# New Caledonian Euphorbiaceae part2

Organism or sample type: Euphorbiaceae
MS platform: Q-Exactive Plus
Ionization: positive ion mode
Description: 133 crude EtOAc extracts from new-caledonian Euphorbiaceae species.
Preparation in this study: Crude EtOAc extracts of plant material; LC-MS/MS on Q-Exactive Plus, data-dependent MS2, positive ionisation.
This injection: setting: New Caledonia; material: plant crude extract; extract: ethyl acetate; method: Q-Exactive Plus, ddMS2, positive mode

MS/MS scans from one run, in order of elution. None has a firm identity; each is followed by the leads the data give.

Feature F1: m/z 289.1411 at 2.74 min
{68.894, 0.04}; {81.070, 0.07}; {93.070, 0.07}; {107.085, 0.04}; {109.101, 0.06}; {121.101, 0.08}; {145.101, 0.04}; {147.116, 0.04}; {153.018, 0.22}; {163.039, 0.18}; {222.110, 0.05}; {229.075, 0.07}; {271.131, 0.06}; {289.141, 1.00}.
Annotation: Small ions: 109.101 C8H13+, 107.085 C8H11+, 93.070 C7H9+, 81.070 C6H9+.

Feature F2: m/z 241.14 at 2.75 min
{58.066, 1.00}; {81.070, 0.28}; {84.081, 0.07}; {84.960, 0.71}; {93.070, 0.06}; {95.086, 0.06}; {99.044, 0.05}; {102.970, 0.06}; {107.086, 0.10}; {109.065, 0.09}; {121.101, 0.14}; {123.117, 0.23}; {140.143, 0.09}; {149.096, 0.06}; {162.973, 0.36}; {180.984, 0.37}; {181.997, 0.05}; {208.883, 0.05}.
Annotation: Small ions: 58.066 C3H8N+.

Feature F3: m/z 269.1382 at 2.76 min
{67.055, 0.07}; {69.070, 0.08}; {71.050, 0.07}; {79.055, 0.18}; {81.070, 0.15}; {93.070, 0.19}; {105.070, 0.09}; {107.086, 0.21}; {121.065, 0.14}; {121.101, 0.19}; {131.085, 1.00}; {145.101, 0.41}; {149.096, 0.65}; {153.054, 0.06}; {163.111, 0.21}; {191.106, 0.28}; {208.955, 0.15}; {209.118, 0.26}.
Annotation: Small ions: 149.096 C10H13O+, 145.101 C11H13+, 131.085 C10H11+, 121.065 C8H9O+, 107.086 C8H11+, 105.070 C8H9+, 93.070 C7H9+, 81.070 C6H9+, 79.055 C6H7+, 71.050 C4H7O+, 69.070 C5H9+, 67.055 C5H7+.

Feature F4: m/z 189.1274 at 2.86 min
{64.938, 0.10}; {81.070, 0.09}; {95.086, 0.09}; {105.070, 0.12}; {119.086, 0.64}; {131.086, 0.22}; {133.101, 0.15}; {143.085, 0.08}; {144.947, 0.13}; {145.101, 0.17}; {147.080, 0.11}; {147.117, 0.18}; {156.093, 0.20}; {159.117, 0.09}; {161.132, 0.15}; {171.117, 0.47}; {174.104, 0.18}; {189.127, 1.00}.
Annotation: Small ions: 147.117 C11H15+, 145.101 C11H13+, 133.101 C10H13+, 131.086 C10H11+, 119.086 C9H11+, 105.070 C8H9+, 95.086 C7H11+, 81.070 C6H9+.

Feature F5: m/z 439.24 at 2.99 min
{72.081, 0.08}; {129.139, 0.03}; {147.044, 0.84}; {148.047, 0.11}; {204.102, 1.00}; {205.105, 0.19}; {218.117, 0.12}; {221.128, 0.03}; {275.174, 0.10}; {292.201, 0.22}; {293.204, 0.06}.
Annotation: Tentative composition C25H32N3O4+. What was isolated is the M+1 isotope of that ion.

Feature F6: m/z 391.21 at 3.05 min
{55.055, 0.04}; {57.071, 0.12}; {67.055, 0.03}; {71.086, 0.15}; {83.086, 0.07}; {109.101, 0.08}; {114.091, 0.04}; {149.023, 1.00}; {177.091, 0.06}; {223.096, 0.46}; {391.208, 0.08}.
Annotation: Small ions: 109.101 C8H13+, 83.086 C6H11+, 71.086 C5H11+, 57.071 C4H9+. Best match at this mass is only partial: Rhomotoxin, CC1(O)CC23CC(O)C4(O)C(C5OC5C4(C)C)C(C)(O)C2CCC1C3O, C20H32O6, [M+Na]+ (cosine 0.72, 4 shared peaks).

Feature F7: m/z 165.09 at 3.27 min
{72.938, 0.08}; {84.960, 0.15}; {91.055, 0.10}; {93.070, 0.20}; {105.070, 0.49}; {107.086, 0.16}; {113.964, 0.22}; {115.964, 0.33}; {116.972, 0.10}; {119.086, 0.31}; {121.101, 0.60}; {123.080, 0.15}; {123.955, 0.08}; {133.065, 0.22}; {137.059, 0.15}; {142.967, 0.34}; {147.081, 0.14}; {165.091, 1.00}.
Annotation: Small ions: 123.080 C8H11O+, 119.086 C9H11+, 107.086 C8H11+, 105.070 C8H9+, 93.070 C7H9+, 91.055 C7H7+. Commonly read as 91.055 (benzyl or tropylium), though other structures fit.

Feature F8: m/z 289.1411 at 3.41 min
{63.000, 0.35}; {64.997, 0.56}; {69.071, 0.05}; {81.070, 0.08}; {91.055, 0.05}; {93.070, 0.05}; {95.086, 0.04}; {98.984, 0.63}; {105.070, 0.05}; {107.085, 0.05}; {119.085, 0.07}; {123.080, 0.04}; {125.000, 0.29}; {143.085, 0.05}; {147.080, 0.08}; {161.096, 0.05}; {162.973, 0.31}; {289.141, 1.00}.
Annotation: Small ions: 123.080 C8H11O+, 119.085 C9H11+, 107.085 C8H11+, 105.070 C8H9+, 93.070 C7H9+, 91.055 C7H7+, 81.070 C6H9+, 69.071 C5H9+.
